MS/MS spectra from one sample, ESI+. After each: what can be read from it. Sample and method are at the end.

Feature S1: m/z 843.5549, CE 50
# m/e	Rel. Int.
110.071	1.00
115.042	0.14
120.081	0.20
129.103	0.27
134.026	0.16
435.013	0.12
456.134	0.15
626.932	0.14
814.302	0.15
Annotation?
Fragments with one fitting formula: 120.081 C8H10N+, 110.071 C5H8N3+. The spectrum may be mixed. Elutes at 17.6 min.

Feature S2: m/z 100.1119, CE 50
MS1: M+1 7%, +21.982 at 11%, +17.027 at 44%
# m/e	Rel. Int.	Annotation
55.054	0.18	C4H7+ (C2H7N lost)
62.045	0.06
72.081	0.07	C4H10N+ (C2H4 lost)
100.112	1.00	C6H14N+ (precursor)
Which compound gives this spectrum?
C6H14N+; most likely C6H13N as [M+H]+. No structure assigned. Confidence 0.83. Elutes at 17.6 min.
Possible structures for C6H13N [M+H]+ (probability): 0.18 Hexamethyleneimine, C1CCCNCC1; 0.08 1,2-dimethylcyclobutan-1-amine, CC1CCC1(C)N; 0.03 2,3-dimethylcyclobutan-1-amine, CC1CC(N)C1C; 0.71 none of these

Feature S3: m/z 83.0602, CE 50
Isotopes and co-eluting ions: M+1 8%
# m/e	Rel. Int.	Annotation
42.034	1.00	C2H4N+ (C2H3N lost)
49.192	0.03
53.438	0.03
79.632	0.03
83.060	0.29	C4H7N2+ (precursor)
Which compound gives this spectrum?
Composition C4H7N2+; not identified further. This scan alone may not settle the call. Confidence 0.98. Elutes at 17.6 min.

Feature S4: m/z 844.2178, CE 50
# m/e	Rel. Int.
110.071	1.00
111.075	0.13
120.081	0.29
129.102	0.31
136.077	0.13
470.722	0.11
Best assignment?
Fragments with one fitting formula: 129.102 C6H13N2O+, 110.071 C5H8N3+. The spectrum may be mixed. Elutes at 17.5 min.

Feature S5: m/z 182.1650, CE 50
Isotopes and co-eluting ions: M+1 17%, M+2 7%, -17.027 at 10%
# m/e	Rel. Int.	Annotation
93.936	0.38
111.092	0.71	C6H11N2+ (C4H9N lost)
139.123	1.00	C8H15N2+ (C2H5N lost)
Which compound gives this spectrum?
C10H20N3+; most likely C10H19N3 as [M+H]+. No structure assigned. Confidence 0.78. Elutes at 17.6 min.

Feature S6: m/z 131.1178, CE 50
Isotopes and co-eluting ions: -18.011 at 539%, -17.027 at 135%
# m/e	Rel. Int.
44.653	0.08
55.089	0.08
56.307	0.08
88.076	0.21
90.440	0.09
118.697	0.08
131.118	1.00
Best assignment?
Composition C6H15N2O+; not identified further. This scan alone may not settle the call. Elutes at 17.5 min.

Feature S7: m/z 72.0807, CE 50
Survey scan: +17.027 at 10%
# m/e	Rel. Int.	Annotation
44.050	0.13	C2H6N+ (C2H4 lost)
55.054	0.43	C4H7+ (NH3 lost)
68.228	0.04
68.646	0.05
72.081	1.00	C4H10N+ (precursor)
Identity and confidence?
C4H10N+; most likely C4H9N as [M+H]+. No structure assigned. Confidence 0.88. Elutes at 17.6 min.
Possible structures (probability): 0.22 Pyrrolidine, C1CCNC1 as [M+H]+; 0.03 1-aminobutan-2-ol, CCC(O)CN as [M+H-H2O]+; 0.75 none of these

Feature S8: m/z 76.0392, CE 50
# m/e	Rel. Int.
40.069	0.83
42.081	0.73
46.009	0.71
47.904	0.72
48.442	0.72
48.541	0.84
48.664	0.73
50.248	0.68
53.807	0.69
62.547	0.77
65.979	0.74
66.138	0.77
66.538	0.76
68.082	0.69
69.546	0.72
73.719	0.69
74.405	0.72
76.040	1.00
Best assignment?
Ion formula probably C2H6NO2+. Much of the strong signal is not assigned to this ion. Elutes at 17.6 min.

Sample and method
MS platform: Thermo Orbitrap Exploris 240
Sample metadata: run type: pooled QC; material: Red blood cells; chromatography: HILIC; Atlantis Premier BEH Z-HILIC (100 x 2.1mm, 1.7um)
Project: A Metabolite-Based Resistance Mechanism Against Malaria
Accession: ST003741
